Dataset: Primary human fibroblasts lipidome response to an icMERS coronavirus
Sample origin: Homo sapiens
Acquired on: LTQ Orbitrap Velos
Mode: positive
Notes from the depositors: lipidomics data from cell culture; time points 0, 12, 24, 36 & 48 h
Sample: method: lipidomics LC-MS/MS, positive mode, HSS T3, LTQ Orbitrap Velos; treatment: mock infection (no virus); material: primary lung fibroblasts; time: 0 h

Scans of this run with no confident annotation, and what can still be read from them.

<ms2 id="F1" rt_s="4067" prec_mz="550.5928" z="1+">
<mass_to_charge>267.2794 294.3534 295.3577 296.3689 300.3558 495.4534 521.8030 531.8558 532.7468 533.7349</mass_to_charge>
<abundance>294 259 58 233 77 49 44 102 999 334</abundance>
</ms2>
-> Ion formula probably C37H76NO+. This scan alone may not settle the call.

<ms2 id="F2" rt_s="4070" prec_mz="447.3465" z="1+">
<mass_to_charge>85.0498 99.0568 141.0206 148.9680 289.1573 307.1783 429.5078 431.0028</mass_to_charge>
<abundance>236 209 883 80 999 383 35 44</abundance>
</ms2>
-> Ion formula probably C28H47O4+. This scan alone may not settle the call. Some main peaks are unassigned, so the spectrum may be mixed.

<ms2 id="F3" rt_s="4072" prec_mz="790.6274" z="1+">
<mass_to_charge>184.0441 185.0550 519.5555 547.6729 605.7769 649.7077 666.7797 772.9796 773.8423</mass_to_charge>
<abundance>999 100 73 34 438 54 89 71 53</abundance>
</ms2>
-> Ion formula probably C44H89NO8P+. This scan alone may not settle the call.

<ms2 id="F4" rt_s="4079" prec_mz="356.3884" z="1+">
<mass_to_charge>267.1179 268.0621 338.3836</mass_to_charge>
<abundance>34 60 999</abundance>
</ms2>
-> Ion formula probably C23H50NO+. This scan alone may not settle the call. Some main peaks are unassigned, so the spectrum may be mixed.

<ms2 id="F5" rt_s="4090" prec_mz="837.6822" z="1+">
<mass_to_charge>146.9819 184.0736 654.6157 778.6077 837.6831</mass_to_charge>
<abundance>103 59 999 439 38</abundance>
<ion>"C2H5NaO4P+" "" "" "C44H86NNaO6P+ (C3H9N lost)" "precursor"</ion>
</ms2>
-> Probably SM 42:1;O2, C47H95N2O6P, as [M+Na]+. Estimated probability 0.83.

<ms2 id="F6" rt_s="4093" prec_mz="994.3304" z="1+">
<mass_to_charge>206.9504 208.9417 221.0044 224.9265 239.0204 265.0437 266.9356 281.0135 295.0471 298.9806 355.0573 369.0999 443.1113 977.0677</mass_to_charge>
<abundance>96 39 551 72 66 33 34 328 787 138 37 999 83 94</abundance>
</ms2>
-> Reads as siloxane background ion. This scan alone may not settle the call. Estimated probability 0.93.

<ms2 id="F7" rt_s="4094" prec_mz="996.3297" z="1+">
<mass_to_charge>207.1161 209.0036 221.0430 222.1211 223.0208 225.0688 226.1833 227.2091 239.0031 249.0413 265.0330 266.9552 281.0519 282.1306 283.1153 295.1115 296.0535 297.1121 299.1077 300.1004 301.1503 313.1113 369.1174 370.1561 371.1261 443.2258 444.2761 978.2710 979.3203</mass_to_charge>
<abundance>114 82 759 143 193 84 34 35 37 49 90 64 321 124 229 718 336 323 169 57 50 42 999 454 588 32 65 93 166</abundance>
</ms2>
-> Reads as siloxane background ion. This scan alone may not settle the call. Estimated probability 0.93.

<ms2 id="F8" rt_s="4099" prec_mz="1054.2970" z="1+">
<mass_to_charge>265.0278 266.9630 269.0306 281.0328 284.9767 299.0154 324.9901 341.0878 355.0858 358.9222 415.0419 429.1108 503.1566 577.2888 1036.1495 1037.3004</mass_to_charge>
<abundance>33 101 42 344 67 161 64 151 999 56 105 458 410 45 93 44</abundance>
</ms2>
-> Reads as siloxane background ion. This scan alone may not settle the call. Estimated probability 0.93.
